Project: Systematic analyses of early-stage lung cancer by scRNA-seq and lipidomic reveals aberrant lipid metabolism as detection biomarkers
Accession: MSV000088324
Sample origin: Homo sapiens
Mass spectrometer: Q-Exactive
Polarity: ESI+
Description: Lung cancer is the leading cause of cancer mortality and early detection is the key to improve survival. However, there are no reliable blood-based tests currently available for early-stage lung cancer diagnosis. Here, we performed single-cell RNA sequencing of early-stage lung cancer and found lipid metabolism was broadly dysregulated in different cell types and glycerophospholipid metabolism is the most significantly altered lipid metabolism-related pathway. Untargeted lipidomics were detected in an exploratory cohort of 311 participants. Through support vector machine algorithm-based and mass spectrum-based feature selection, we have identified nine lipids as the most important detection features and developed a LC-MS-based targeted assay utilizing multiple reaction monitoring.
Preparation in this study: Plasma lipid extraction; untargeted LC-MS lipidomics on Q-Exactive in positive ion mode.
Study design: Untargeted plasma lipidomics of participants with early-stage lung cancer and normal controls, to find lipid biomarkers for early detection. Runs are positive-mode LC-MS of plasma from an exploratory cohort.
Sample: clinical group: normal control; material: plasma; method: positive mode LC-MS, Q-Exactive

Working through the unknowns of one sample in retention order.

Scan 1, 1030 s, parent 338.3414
large (over 10%): 338.342 [precursor] 321.315 [C22H41O+] 303.305 [C22H39+] 109.101 [C8H13+] 97.102 [C7H13+] 97.065 [C6H9O+] 95.086 [C7H11+] 83.086 [C6H11+] 81.071 [C6H9+] 71.086 [C5H11+] 69.071 [C5H9+] 60.082 [C3H10N+] 59.061 57.071 [C4H9+]
Which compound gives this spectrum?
C22H44NO+; most likely C22H43NO as [M+H]+. No structure assigned. Confidence 0.81.

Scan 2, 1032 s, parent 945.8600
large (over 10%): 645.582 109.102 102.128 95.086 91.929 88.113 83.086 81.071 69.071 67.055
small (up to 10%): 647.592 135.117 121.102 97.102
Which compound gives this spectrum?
Best ion formula, uncertain: C60H114NO6+. Class: Glycerolipids. The selected precursor is its M+1 isotope peak. Confidence 0.89.

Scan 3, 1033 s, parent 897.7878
large (over 10%): 897.787 [precursor] 95.086 [C7H11+] 91.929 81.071 [C6H9+]
small (up to 10%): 601.518 599.504 [C37H68NaO4+] 593.552 577.515 109.102 [C8H13+] 97.102 [C7H13+] 90.977 71.086 [C5H11+] 69.071 [C5H9+] 67.055 [C5H7+]
Which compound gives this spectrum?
Best ion formula, uncertain: C56H106NaO6+. Confidence 0.57.

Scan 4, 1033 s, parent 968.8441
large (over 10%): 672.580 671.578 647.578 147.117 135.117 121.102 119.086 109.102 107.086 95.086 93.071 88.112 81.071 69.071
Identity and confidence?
By mass alone: 119.086 C9H11+, 109.102 C8H13+, 107.086 C8H11+, 95.086 C7H11+, 93.071 C7H9+, 88.112 C5H14N+, 81.071 C6H9+, 69.071 C5H9+. No formula scored well. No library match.

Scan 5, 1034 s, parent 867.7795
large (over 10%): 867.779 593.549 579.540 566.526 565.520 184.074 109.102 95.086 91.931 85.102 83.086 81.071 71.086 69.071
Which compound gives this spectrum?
By mass alone: 109.102 C8H13+, 95.086 C7H11+, 85.102 C6H13+, 83.086 C6H11+, 81.071 C6H9+, 71.086 C5H11+, 69.071 C5H9+. No formula scored well. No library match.

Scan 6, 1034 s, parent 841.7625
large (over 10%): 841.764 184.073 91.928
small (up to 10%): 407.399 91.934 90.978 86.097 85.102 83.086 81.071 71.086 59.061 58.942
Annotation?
By mass alone: 86.097 C5H12N+, 85.102 C6H13+, 83.086 C6H11+, 81.071 C6H9+, 71.086 C5H11+, 59.061 C2H7N2+. No formula scored well. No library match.

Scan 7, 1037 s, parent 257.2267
large (over 10%): 257.227 [precursor] 198.186 175.148 [C13H19+] 161.133 [C12H17+] 149.133 [C11H17+] 147.117 [C11H15+] 135.117 [C10H15+] 121.102 [C9H13+] 109.102 [C8H13+] 95.086 [C7H11+] 81.071 [C6H9+]
small (up to 10%): 201.164 [C15H21+] 133.101 [C10H13+] 107.086 [C8H11+]
Best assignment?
Composition C19H29+; not identified further. Confidence 0.97.
Structure candidates, most likely first: CC12C=CCC1C1CC=C3CCCCC3(C)C1CC2 as [M+H]+ 0.21; Androstenol, CC12C=CCC1C1CCC3CC(O)CCC3(C)C1CC2 as [M+H-H2O]+ 0.07; Androstane-3,17-diol, CC12CCC3C(CCC4CC(O)CCC43C)C1CCC2O as [M+H-2H2O]+ 0.06; CC12CCCC=C1CCC1C2CCC2(C)C(O)CCC12 as [M+H-H2O]+ 0.04; none of these 0.62

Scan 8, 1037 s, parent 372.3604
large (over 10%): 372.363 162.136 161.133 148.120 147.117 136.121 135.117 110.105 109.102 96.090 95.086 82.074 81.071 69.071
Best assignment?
By mass alone: 109.102 C8H13+, 95.086 C7H11+, 81.071 C6H9+, 69.071 C5H9+. No formula scored well. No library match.

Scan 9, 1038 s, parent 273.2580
large (over 10%): 273.258 [precursor] 214.090 161.133 [C12H17+] 158.027 147.117 [C11H15+] 141.001 133.102 [C10H13+] 119.086 [C9H11+] 109.102 [C8H13+] 107.086 [C8H11+] 105.071 [C8H9+] 95.086 [C7H11+] 95.050 81.071 [C6H9+]
What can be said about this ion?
Best ion formula, uncertain: C20H33+. Confidence 0.74.

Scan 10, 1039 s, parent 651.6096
large (over 10%): 651.608 [precursor] 369.353 [C27H45+] 363.326 [C24H43O2+] 109.102 [C8H13+] 107.086 [C8H11+] 95.086 [C7H11+] 93.071 [C7H9+] 81.071 [C6H9+]
small (up to 10%): 375.328 [C25H43O2+] 135.117 [C10H15+] 121.102 [C9H13+] 79.055 [C6H7+] 69.071 [C5H9+] 67.055 [C5H7+]
Annotation?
Tentatively the lipid CE 18:1 (C45H78O2, [M+H]+). Confidence 0.59.

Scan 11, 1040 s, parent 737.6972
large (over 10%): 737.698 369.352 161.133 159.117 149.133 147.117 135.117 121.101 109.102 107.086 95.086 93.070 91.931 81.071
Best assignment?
By mass alone: 109.102 C8H13+, 107.086 C8H11+, 95.086 C7H11+, 93.070 C7H9+, 81.071 C6H9+. No formula scored well. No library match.

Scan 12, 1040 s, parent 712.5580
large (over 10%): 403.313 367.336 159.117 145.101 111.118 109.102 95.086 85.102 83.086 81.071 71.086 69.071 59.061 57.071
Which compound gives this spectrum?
By mass alone: 111.118 C8H15+, 109.102 C8H13+, 95.086 C7H11+, 85.102 C6H13+, 83.086 C6H11+, 81.071 C6H9+, 71.086 C5H11+, 69.071 C5H9+, 59.061 C2H7N2+, 57.071 C4H9+. No formula scored well. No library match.

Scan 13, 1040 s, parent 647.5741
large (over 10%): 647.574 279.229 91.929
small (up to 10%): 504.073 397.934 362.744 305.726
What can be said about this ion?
Composition C43H76NaO2+; not identified further. This scan alone may not settle the call.

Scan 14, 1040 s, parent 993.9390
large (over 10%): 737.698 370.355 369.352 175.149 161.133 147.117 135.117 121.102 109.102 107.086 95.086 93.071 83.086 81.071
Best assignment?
By mass alone: 109.102 C8H13+, 107.086 C8H11+, 95.086 C7H11+, 93.071 C7H9+, 83.086 C6H11+, 81.071 C6H9+. No formula scored well. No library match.

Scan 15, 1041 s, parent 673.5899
large (over 10%): 673.590 [precursor] 305.247
small (up to 10%): 369.353 306.248 175.149 [C13H19+] 161.133 [C12H17+] 149.132 147.118 [C11H15+] 109.102 [C8H13+] 95.086 [C7H11+] 91.932 81.070 [C6H9+] 74.955 71.086 [C5H11+]
Identity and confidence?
C45H78NaO2+; most likely C45H78O2 as [M+Na]+. No structure assigned. Class: Steroids and steroid derivatives. Confidence 0.92.

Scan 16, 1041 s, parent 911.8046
large (over 10%): 911.807 [precursor] 95.086 [C7H11+]
small (up to 10%): 627.534 [C39H72NaO4+] 607.573 605.555 121.102 [C9H13+] 109.102 [C8H13+] 97.102 [C7H13+] 85.102 [C6H13+] 83.086 [C6H11+] 81.071 [C6H9+] 71.086 [C5H11+] 69.071 [C5H9+] 67.055 [C5H7+]
Annotation?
C57H108NaO6+; most likely C57H108O6 as [M+Na]+. No structure assigned. Class: Glycerolipids. Confidence 0.77.

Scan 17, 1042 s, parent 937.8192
large (over 10%): 937.821 [precursor] 74.097
small (up to 10%): 633.582 489.351 111.118 [C8H15+] 109.102 [C8H13+] 97.102 [C7H13+] 95.086 [C7H11+] 91.931 83.086 [C6H11+] 81.071 [C6H9+] 71.086 [C5H11+] 69.071 [C5H9+] 67.055 [C5H7+]
Identity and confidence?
Best ion formula, uncertain: C59H110NaO6+. Confidence 0.66.

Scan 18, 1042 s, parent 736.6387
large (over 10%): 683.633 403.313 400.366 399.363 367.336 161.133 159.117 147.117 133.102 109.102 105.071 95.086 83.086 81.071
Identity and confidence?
By mass alone: 109.102 C8H13+, 105.071 C8H9+, 95.086 C7H11+, 83.086 C6H11+, 81.071 C6H9+. No formula scored well. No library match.

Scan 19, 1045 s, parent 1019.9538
large (over 10%): 370.356 369.352 [C27H45+] 161.133 [C12H17+] 149.133 [C11H17+] 147.117 [C11H15+] 135.117 [C10H15+] 109.102 [C8H13+] 95.086 [C7H11+] 81.071 [C6H9+]
small (up to 10%): 175.149 [C13H19+] 121.102 [C9H13+] 107.086 [C8H11+] 105.071 [C8H9+] 93.071 [C7H9+]
Identity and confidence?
Tentatively CC(C)CCCC(C)C1CCC2C3CC=C4CC(CCCCCCCCC=CCCCCCCCC(=O)OC5CCC6(C)C(=CCC7C6CCC6(C)C(C(C)CCCC(C)C)CCC76)C5)CCC4(C)C3CCC12C or a related isomer (C72H122O2, [M+H]+). This scan alone may not settle the call. Confidence 0.61.
Structure candidates for C72H122O2 [M+H]+, most likely first: CC(C)CCCC(C)C1CCC2C3CC=C4CC(CCCCCCCCC=CCCCCCCCC(=O)OC5CCC6(C)C(=CCC7C6CCC6(C)C(C(C)CCCC(C)C)CCC76)C5)CCC4(C)C3CCC12C 0.61; none of these 0.39

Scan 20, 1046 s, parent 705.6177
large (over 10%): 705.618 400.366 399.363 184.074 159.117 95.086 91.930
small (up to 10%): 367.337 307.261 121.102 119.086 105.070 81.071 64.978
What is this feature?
By mass alone: 95.086 C7H11+, 81.071 C6H9+. No formula scored well. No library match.

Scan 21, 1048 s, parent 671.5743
large (over 10%): 671.576 [precursor] 303.231 73.029 [C3H5O2+]
small (up to 10%): 372.370 371.361 370.356 147.117 [C11H15+] 111.118 [C8H15+] 109.102 [C8H13+] 95.086 [C7H11+] 93.071 [C7H9+] 91.929 89.060 81.071 [C6H9+]
Which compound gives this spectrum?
Tentatively the lipid CE 18:2 (C45H76O2, [M+Na]+). Confidence 0.57.

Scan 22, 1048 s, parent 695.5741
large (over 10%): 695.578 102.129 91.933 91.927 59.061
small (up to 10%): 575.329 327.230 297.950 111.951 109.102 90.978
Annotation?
Best ion formula, uncertain: C47H76NaO2+. This scan alone may not settle the call. Much of the strong signal is not assigned to this ion.

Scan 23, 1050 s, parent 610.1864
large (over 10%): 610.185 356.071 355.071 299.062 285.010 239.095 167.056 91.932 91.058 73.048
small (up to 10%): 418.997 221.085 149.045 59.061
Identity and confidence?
Reads as siloxane background ion. Confidence 0.95.

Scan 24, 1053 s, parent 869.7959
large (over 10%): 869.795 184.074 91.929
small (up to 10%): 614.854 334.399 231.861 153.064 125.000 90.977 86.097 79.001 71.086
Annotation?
By mass alone: 86.097 C5H12N+, 71.086 C5H11+. No formula scored well. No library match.

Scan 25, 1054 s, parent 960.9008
large (over 10%): 687.628 [C45H83O4+] 662.614 [C42H80NO4+] 661.615 [C43H81O4+] 577.518 [C37H69O4+] 109.102 [C8H13+] 102.128 97.102 [C7H13+] 95.086 [C7H11+] 91.929 88.113 83.086 [C6H11+] 81.071 [C6H9+] 69.071 [C5H9+] 67.055 [C5H7+]
Best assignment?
Composition C61H118NO6+; not identified further. Class: Glycerolipids. This scan alone may not settle the call. Confidence 0.95.

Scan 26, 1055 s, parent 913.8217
large (over 10%): 913.820 [precursor] 607.568 95.086 [C7H11+] 71.086 [C5H11+]
small (up to 10%): 629.552 [C39H74NaO4+] 608.574 123.117 [C9H15+] 109.101 [C8H13+] 97.102 [C7H13+] 91.928 85.102 [C6H13+] 83.086 [C6H11+] 81.071 [C6H9+] 67.055 [C5H7+]
What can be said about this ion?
Best ion formula, uncertain: C57H110NaO6+.

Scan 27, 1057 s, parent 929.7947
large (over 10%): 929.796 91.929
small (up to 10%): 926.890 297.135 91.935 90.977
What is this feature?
Composition C57H110KO6+; not identified further. Another ion of the same compound would help confirm this.

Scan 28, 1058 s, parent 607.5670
large (over 10%): 607.567 [precursor] 109.102 [C8H13+] 97.102 [C7H13+] 95.086 [C7H11+] 85.102 [C6H13+] 83.086 [C6H11+] 81.071 [C6H9+] 71.086 [C5H11+] 69.071 [C5H9+] 67.055 [C5H7+] 57.071 [C4H9+]
small (up to 10%): 137.133 [C10H17+] 91.932 88.113
What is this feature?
C39H75O4+; most likely C39H76O5 as [M+H-H2O]+. No structure assigned. Class: Glycerolipids. Confidence 0.88.

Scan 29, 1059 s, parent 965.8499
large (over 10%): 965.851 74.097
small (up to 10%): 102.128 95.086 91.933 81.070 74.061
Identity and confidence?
Composition C61H114NaO6+; not identified further. Another ion of the same compound would help confirm this. Much of the strong signal is not assigned to this ion.
